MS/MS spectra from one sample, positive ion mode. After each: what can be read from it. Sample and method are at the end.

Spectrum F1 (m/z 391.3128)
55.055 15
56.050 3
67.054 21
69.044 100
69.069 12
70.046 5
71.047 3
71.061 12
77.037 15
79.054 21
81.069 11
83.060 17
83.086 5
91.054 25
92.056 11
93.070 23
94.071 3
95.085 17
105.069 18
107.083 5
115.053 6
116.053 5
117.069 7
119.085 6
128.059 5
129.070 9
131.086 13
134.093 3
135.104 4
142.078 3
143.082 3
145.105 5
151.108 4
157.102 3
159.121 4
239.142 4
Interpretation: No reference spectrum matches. Candidate ion formulas, none certain: C20H43N2O5+, score 0.11. Small ions: 131.086 C10H11+, 129.070 C10H9+, 95.085 C7H11+, 83.060 C4H7N2+, 71.061 C3H7N2+, 69.069 C5H9+, 69.044 C3H5N2+, 67.054 C5H7+, 55.055 C4H7+. tR 218 s.

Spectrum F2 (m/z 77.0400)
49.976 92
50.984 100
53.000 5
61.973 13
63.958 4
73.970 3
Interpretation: Likely inorganic or metal-containing ion. Estimated probability 0.80. tR 137 s.

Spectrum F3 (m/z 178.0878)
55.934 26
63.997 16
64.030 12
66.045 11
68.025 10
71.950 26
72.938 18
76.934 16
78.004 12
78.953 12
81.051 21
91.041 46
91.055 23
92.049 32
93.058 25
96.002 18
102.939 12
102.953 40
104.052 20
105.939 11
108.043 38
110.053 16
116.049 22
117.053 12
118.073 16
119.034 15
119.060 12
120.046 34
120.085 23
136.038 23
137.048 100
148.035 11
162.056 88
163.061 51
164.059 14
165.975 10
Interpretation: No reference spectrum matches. No formula scored well. Small ions: 91.055 C7H7+. tR 35 s.

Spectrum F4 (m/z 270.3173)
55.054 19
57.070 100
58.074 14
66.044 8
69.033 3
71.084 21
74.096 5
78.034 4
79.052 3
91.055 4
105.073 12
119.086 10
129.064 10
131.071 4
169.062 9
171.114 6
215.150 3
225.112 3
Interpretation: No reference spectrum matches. No formula scored well. Small ions: 57.070 C4H9+, 55.054 C4H7+. tR 215 s.

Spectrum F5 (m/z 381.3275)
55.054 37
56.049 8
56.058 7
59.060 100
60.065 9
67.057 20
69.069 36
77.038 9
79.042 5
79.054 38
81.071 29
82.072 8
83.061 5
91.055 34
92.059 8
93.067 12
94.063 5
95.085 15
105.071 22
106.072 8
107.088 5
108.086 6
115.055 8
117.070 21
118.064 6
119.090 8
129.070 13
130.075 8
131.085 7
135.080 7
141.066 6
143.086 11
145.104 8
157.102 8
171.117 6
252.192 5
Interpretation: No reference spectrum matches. No formula scored well. Small ions: 171.117 C13H15+, 157.102 C12H13+, 143.086 C11H11+, 131.085 C10H11+, 129.070 C10H9+, 117.070 C9H9+, 115.055 C9H7+, 105.071 C8H9+, 95.085 C7H11+, 91.055 C7H7+, 81.071 C6H9+, 79.054 C6H7+, 69.069 C5H9+, 59.060 C2H7N2+, 56.049 C3H6N+, 55.054 C4H7+. tR 217 s.

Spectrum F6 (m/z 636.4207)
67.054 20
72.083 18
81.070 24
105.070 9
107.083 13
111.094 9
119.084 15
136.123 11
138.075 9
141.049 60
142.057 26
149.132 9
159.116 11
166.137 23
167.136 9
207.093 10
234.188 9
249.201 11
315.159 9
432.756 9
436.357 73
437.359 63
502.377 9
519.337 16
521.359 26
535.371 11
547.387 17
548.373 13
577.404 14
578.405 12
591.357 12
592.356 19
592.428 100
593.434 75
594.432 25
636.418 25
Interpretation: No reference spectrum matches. No formula scored well. Small ions: 105.070 C8H9+, 81.070 C6H9+, 67.054 C5H7+. tR 220 s.

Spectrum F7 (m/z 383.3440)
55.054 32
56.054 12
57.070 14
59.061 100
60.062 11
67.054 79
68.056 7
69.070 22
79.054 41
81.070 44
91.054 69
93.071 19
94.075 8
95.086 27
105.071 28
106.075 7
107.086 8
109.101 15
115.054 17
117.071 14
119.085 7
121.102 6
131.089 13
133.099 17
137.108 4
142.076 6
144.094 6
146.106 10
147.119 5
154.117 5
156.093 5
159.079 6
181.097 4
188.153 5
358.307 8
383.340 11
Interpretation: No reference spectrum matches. No formula scored well. Small ions: 121.102 C9H13+, 117.071 C9H9+, 109.101 C8H13+, 107.086 C8H11+, 105.071 C8H9+, 95.086 C7H11+, 93.071 C7H9+, 91.054 C7H7+, 81.070 C6H9+, 79.054 C6H7+, 69.070 C5H9+, 67.054 C5H7+, 59.061 C2H7N2+, 57.070 C4H9+, 55.054 C4H7+. tR 223 s.

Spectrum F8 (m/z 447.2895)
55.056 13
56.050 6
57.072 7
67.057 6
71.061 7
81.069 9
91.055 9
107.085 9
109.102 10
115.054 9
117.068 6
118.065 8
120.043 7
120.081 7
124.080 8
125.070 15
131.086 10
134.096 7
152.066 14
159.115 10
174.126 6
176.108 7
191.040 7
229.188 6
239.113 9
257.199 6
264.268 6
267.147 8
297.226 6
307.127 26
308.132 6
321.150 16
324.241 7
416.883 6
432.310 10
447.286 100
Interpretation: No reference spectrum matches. No formula scored well. Small ions: 131.086 C10H11+, 120.081 C8H10N+, 109.102 C8H13+, 91.055 C7H7+, 71.061 C3H7N2+, 56.050 C3H6N+. tR 207 s.

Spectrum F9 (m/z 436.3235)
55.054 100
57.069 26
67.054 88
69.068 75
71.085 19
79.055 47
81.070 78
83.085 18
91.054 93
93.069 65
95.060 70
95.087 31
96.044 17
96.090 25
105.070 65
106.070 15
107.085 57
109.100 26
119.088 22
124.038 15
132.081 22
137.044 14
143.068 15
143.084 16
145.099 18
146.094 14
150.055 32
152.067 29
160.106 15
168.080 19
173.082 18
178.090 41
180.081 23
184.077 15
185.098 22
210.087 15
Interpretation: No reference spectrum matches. Candidate ion formulas, none certain: C26H46NO2S+, score 0.73; C22H46NO7+, score 0.22. The first would be C26H45NO2S as [M+H]+. Under C26H46NO2S+: fragments: 185.098 C10H17OS+, 178.090 C7H16NO2S+, 168.080 C12H10N+, 150.055 C8H8NO2+, 143.084 C11H11+, 132.081 C9H10N+, 124.038 C6H6NO2+, 119.088 C6H15S+, 109.100 C8H13+, 107.085 C8H11+, 105.070 C8H9+, 96.044 C5H6NO+, 95.087 C7H11+, 93.069 C7H9+, 91.054 C7H7+, 83.085 C6H11+, 81.070 C6H9+, 79.055 C6H7+, 71.085 C5H11+, 67.054 C5H7+, 57.069 C4H9+, 55.054 C4H7+. tR 218 s.

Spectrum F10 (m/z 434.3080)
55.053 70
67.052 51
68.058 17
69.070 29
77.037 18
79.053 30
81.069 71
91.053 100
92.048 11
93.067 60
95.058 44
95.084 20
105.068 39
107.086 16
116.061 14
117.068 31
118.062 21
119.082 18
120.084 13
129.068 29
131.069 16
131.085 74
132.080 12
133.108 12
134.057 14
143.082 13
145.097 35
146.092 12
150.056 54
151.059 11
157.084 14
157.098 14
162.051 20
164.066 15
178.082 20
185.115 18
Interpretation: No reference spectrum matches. No formula scored well. Small ions: 107.086 C8H11+, 69.070 C5H9+, 55.053 C4H7+. tR 216 s.

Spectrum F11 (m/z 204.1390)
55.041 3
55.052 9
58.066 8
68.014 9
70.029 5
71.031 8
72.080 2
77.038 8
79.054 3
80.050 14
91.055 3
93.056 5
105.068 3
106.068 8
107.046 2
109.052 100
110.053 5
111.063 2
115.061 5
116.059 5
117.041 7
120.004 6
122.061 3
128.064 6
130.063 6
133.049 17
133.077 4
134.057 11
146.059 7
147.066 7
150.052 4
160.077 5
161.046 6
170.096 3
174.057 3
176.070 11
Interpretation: Best ion formula, uncertain: C13H18NO+. Another ion of the same compound would help confirm this. Estimated probability 0.61. tR 69 s.
Assigned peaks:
- m/z 58.066 C3H8N+
- m/z 68.014 C3H2NO+
- m/z 70.029 C3H4NO+
- m/z 77.038 C6H5+
- m/z 80.050 C5H6N+
- m/z 146.059 C9H8NO+ loss of C4H10
- m/z 160.077 C10H10NO+ loss of C3H8

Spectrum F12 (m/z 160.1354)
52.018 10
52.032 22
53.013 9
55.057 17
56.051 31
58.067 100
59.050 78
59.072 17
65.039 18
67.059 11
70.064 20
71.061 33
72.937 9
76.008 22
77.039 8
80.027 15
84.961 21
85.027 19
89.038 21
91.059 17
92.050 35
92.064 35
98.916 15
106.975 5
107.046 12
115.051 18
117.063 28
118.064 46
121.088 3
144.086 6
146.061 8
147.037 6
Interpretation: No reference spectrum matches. No formula scored well. Small ions: 59.050 C3H7O+. tR 19 s.

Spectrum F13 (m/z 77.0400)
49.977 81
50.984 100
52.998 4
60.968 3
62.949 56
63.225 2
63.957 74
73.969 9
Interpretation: Likely inorganic or metal-containing ion. Estimated probability 0.80. tR 68 s.

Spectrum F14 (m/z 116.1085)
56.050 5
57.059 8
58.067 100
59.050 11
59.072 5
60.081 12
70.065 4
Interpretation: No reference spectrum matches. No formula scored well. Small ions: 60.081 C3H10N+, 59.050 C3H7O+, 58.067 C3H8N+. tR 17 s.

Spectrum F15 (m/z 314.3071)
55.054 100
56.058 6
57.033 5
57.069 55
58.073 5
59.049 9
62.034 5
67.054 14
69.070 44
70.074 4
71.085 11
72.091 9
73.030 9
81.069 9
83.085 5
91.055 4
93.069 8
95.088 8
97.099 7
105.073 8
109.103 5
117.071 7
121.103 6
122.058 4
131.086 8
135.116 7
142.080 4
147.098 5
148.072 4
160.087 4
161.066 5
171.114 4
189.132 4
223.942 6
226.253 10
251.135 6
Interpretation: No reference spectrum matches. Candidate ion formulas, none certain: C19H40NO2+, score 0.36. Small ions: 71.085 C5H11+, 69.070 C5H9+, 67.054 C5H7+, 59.049 C3H7O+, 57.069 C4H9+, 55.054 C4H7+. tR 204 s.

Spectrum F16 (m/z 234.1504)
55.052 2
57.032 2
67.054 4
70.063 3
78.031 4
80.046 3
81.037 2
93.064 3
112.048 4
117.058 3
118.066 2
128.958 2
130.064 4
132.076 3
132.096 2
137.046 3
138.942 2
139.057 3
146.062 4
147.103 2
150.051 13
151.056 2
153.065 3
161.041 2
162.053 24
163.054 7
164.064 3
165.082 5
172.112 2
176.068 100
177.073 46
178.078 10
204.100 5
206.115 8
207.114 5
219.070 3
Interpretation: The ion is C14H20NO2+. This scan alone may not settle the call. Some main peaks are unassigned, so the spectrum may be mixed. tR 65 s.

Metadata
Species named by the depositors: Marine sponges, algae and tunicates
Study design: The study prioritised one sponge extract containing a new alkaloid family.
Run details: method: UPLC-QTOF MS/MS, Agilent 6545; material: marine sponge n-BuOH extract; extract: n-BuOH partition of EtOH extract
Title: Marine Specimens Lab
